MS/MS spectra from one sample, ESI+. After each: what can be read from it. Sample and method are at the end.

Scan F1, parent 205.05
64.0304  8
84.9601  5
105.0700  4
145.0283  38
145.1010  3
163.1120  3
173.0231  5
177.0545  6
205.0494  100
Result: Unknown. Observed at 1.7 min.

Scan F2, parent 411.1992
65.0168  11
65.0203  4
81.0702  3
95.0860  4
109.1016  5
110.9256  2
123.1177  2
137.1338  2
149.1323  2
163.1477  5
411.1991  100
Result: Small ions: 149.1323 C11H17+, 109.1016 C8H13+, 95.0860 C7H11+, 81.0702 C6H9+. Observed at 1.7 min.

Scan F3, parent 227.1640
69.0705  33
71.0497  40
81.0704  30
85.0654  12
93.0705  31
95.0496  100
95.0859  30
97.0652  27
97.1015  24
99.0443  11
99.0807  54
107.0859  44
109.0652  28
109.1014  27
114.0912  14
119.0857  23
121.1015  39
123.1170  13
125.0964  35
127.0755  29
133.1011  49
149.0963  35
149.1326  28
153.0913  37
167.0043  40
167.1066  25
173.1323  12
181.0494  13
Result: Small ions: 153.0913 C9H13O2+, 149.1326 C11H17+, 127.0755 C7H11O2+, 125.0964 C8H13O+, 123.1170 C9H15+, 109.1014 C8H13+, 109.0652 C7H9O+, 107.0859 C8H11+, 99.0807 C6H11O+, 99.0443 C5H7O2+, 97.1015 C7H13+, 97.0652 C6H9O+, 95.0859 C7H11+, 95.0496 C6H7O+, 93.0705 C7H9+, 85.0654 C5H9O+, 81.0704 C6H9+, 71.0497 C4H7O+. Observed at 1.7 min.

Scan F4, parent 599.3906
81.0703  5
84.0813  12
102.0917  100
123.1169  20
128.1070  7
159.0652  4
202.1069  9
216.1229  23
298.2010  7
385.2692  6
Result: Small ions: 128.1070 C7H14NO+, 123.1169 C9H15+, 102.0917 C5H12NO+, 84.0813 C5H10N+. Observed at 1.7 min.

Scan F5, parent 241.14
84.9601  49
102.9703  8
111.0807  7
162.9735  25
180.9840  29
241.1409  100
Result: Reads as inorganic or metal-containing ion. Observed at 1.7 min.

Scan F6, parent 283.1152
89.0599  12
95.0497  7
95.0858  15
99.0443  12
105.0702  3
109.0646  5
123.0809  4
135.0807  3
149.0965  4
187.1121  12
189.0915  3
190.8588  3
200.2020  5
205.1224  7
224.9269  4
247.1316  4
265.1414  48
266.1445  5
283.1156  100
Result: Small ions: 123.0809 C8H11O+, 109.0646 C7H9O+, 105.0702 C8H9+, 99.0443 C5H7O2+, 95.0858 C7H11+, 95.0497 C6H7O+, 89.0599 C4H9O2+. Possible markers: 89.0599 (polyethylene glycol unit). Observed at 1.7 min.

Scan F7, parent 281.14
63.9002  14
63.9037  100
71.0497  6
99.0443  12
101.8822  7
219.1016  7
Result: Small ions: 99.0443 C5H7O2+, 71.0497 C4H7O+. Observed at 1.7 min.

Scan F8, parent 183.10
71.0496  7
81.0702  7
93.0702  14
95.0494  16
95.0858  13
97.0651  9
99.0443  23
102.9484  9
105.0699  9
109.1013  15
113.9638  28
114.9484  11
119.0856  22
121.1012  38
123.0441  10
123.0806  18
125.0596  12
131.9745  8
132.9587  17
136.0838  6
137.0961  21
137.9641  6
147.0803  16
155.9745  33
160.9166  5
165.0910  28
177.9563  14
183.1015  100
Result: Small ions: 137.0961 C9H13O+, 125.0596 C7H9O2+, 123.0806 C8H11O+, 123.0441 C7H7O2+, 119.0856 C9H11+, 109.1013 C8H13+, 105.0699 C8H9+, 99.0443 C5H7O2+, 97.0651 C6H9O+, 95.0858 C7H11+, 95.0494 C6H7O+, 93.0702 C7H9+, 81.0702 C6H9+, 71.0496 C4H7O+. Observed at 1.7 min.

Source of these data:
Organism: Euphorbiaceae
Instrument: Q-Exactive Plus
Preparation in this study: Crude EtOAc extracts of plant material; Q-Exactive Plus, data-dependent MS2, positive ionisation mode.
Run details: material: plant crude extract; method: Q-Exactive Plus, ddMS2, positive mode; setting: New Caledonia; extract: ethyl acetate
Study: New Caledonian Euphorbiaceae part1
Accession: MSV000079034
